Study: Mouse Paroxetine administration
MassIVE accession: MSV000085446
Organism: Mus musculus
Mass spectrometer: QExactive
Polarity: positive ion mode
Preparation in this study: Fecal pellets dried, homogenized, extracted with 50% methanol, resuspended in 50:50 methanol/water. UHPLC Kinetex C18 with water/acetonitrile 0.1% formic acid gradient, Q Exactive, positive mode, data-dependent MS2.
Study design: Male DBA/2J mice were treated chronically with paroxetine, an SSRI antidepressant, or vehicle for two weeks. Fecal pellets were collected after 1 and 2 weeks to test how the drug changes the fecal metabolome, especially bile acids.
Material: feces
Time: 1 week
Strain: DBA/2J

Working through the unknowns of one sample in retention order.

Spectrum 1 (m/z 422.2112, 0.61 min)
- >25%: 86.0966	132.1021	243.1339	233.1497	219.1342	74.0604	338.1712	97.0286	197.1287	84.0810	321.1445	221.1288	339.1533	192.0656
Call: By mass alone: 97.0286 C5H5O2+, 86.0966 C5H12N+, 84.0810 C5H10N+, 74.0604 C3H8NO+. Candidate ion formulas, none certain: C21H32N3O4S+ 0.50.

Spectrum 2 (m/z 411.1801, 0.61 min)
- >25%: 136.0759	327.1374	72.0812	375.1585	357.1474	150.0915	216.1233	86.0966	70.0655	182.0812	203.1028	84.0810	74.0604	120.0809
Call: Mass differences fit 2 H2O to 375.1585, 3 H2O to 357.1474. By mass alone: 136.0759 C8H10NO+, 86.0966 C5H12N+, 84.0810 C5H10N+, 74.0604 C3H8NO+, 72.0812 C4H10N+, 70.0655 C4H8N+. Candidate ion formulas, none certain: C16H31N2O8S+ 0.16.

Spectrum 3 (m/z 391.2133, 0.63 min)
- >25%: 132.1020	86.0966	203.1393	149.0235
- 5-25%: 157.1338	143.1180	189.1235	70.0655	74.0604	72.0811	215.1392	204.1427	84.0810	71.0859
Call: By mass alone: 157.1338 C8H17N2O+, 86.0966 C5H12N+, 84.0810 C5H10N+, 74.0604 C3H8NO+, 72.0811 C4H10N+, 71.0859 C5H11+, 70.0655 C4H8N+.
